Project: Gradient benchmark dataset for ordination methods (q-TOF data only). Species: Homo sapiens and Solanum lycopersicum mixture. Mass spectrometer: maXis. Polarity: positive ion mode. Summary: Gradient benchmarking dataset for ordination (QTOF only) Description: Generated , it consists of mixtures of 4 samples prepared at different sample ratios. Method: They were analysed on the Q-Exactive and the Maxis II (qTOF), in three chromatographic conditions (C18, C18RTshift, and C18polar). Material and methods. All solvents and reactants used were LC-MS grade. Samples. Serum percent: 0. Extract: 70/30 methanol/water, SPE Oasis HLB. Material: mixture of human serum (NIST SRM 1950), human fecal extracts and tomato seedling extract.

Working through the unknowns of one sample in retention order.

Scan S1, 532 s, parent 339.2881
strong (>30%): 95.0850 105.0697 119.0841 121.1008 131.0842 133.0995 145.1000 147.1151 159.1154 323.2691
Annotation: Ion formula C21H39O3+; adduct and structure open.

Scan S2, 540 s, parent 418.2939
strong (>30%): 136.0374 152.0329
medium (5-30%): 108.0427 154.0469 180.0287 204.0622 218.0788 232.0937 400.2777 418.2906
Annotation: Ion formula C25H40NO4+; adduct and structure open. A better scan would help confirm this. Much of the strong signal is not assigned to this ion.

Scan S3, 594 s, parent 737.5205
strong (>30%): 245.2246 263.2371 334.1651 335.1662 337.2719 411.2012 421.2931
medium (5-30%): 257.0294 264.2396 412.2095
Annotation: Formula: undetermined. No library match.

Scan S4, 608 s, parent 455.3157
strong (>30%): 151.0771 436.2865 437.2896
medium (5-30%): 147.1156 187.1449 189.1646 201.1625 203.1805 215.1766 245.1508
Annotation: Small ions: 147.1156 C11H15+. Formula: undetermined. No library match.

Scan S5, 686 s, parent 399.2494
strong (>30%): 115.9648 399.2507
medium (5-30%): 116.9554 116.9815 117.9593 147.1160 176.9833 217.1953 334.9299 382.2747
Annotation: Small ions: 147.1160 C11H15+. Formula: undetermined. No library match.

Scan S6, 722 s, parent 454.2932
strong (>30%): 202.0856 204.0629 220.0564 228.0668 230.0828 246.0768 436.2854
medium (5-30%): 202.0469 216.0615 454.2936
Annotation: Ion formula probably C28H40NO4+. A better scan would help confirm this.

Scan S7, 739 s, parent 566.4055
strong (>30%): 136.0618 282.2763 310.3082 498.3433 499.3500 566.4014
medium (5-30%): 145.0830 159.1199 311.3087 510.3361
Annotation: Mass differences fit C5H8 to 498.3433. Formula: undetermined. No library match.

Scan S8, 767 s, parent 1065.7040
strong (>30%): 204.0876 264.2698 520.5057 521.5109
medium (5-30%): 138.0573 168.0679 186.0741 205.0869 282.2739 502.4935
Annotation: Ion formula probably C54H101N2O18+. The call may need more than this one scan.

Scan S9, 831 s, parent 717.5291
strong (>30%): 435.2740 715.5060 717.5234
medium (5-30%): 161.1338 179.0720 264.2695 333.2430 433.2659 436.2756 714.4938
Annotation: Formula: undetermined. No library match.

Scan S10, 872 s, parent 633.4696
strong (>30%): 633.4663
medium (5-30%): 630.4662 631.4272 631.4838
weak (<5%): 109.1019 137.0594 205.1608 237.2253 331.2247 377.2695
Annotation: Small ions: 137.0594 C8H9O2+. Formula: undetermined. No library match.

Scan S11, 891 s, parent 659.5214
strong (>30%): 359.2559 [C23H35O3+] 360.2595 659.5211 [C39H72NaO6+ precursor]
medium (5-30%): 323.2534 [C18H36NaO3+] 357.2792 358.2836 495.2701 551.3276 607.3923 657.5020
Annotation: Ion formula probably C39H72NaO6+. A better scan would help confirm this. (p = 0.74)

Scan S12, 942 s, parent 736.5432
strong (>30%): 454.2934 [C28H40NO4+] 461.2897 [C27H41O6+] 736.5475 [C44H75NNaO6+ precursor]
medium (5-30%): 321.2370 321.2811 357.2796 401.2603 455.2931 623.5054 647.4236
Annotation: Ion formula probably C44H75NNaO6+. This ion alone may not settle the call. (p = 0.65)

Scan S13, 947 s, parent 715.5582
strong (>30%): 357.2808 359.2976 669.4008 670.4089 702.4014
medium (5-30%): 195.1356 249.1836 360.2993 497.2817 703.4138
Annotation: Formula: undetermined. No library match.

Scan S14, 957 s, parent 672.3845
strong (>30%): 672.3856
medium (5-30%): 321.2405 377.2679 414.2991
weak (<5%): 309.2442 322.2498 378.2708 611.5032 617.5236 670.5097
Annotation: Formula: undetermined. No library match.
